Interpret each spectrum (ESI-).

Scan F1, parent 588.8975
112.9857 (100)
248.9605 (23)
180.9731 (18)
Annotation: Likely inorganic or metal-containing ion. Estimated probability 0.80. CE 30.

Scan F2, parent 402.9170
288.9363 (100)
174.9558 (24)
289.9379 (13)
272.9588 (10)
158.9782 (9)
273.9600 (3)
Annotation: Likely inorganic or metal-containing ion. Estimated probability 0.80. CE 20.

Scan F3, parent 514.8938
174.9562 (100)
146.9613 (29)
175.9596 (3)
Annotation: Likely inorganic or metal-containing ion. A better scan would help confirm this. Estimated probability 0.78. CE 50.

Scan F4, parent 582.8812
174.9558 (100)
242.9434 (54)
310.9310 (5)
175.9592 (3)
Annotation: Likely inorganic or metal-containing ion. Estimated probability 0.80. CE 30.

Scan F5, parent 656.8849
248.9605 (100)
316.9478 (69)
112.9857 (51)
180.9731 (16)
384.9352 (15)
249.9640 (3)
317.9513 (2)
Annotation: Likely inorganic or metal-containing ion. Estimated probability 0.80. CE 20.

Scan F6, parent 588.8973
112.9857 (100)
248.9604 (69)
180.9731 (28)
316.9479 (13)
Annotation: Likely inorganic or metal-containing ion. Estimated probability 0.80. CE 25.

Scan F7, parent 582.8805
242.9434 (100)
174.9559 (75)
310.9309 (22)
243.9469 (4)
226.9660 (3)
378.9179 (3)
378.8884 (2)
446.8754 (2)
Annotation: Likely inorganic or metal-containing ion. Estimated probability 0.80. CE 25.

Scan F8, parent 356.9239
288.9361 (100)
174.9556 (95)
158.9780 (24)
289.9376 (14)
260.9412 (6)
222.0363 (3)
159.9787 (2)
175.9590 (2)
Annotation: Likely inorganic or metal-containing ion. Estimated probability 0.80. CE 20.

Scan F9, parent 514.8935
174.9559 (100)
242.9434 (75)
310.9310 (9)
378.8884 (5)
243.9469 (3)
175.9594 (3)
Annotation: Likely inorganic or metal-containing ion. Estimated probability 0.80. CE 25.

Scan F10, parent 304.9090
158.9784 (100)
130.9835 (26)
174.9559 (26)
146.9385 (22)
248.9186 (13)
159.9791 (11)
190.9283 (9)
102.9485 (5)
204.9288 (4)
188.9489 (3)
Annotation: Likely inorganic or metal-containing ion. Estimated probability 0.80. CE 20.

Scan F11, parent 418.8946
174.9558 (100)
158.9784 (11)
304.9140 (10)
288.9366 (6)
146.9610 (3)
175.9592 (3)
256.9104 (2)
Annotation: Likely inorganic or metal-containing ion. Estimated probability 0.80. CE 30.

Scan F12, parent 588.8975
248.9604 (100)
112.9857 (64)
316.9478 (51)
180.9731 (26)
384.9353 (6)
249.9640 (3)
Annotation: Likely inorganic or metal-containing ion. Estimated probability 0.80. CE 20.

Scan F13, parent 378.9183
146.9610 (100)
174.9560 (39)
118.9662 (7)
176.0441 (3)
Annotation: Likely inorganic or metal-containing ion. A better scan would help confirm this. Estimated probability 0.78. CE 50.

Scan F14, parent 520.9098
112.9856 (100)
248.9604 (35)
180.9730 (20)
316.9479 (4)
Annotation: Likely inorganic or metal-containing ion. Estimated probability 0.80. CE 25.

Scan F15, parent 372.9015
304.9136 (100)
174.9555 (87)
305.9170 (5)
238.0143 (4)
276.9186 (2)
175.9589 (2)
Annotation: Likely inorganic or metal-containing ion. Estimated probability 0.80. CE 20.

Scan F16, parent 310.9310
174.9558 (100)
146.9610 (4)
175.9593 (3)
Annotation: Likely inorganic or metal-containing ion. Estimated probability 0.80. CE 20.

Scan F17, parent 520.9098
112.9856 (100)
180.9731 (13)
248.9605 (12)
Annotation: Likely inorganic or metal-containing ion. Estimated probability 0.80. CE 30.

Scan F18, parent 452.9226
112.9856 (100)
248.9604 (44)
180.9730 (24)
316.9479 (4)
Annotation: Likely inorganic or metal-containing ion. Estimated probability 0.80. CE 20.

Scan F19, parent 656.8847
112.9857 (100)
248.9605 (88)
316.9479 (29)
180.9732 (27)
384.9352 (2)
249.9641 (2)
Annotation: Likely inorganic or metal-containing ion. Estimated probability 0.80. CE 25.

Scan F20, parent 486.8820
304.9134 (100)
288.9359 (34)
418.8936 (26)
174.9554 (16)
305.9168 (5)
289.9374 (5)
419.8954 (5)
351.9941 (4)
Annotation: Likely inorganic or metal-containing ion. Estimated probability 0.80. CE 20.

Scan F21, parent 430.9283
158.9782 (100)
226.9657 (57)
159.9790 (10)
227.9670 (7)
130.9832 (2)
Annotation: Likely inorganic or metal-containing ion. Estimated probability 0.80. CE 25.

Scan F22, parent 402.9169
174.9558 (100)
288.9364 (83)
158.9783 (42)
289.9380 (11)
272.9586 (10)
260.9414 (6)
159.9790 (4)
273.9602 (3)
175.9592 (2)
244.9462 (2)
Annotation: Likely inorganic or metal-containing ion. Estimated probability 0.80. CE 25.

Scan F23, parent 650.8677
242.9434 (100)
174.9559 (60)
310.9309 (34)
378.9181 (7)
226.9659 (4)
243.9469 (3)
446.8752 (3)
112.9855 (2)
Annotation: Likely inorganic or metal-containing ion. A better scan would help confirm this. Estimated probability 0.78. CE 25.

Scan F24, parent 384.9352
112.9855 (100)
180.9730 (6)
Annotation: Reads as salt cluster ion (C6O6F9Na2-). Estimated probability 0.96. CE 25.

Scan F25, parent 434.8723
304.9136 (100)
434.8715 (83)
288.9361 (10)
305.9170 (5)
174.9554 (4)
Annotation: Likely inorganic or metal-containing ion. A better scan would help confirm this. Estimated probability 0.78. CE 10.

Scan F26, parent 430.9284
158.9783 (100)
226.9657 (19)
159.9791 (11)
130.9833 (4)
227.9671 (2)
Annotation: Likely inorganic or metal-containing ion. Estimated probability 0.80. CE 30.

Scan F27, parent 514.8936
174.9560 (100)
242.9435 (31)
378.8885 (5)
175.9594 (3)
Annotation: Likely inorganic or metal-containing ion. Estimated probability 0.80. CE 30.

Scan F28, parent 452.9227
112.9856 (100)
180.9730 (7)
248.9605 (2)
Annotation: Reads as salt cluster ion (C7H3O10F6Na4-). Estimated probability 0.93. CE 30.

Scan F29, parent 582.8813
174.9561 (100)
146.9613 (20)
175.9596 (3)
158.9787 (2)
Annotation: Likely inorganic or metal-containing ion. Estimated probability 0.65. CE 50.

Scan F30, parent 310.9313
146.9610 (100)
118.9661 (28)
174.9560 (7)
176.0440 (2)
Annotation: Likely inorganic or metal-containing ion. A better scan would help confirm this. Estimated probability 0.78. CE 50.

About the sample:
Source given for the study: Homo sapiens
Dataset: Recurrent unidentified spectra of human plasma (consensus spectra)
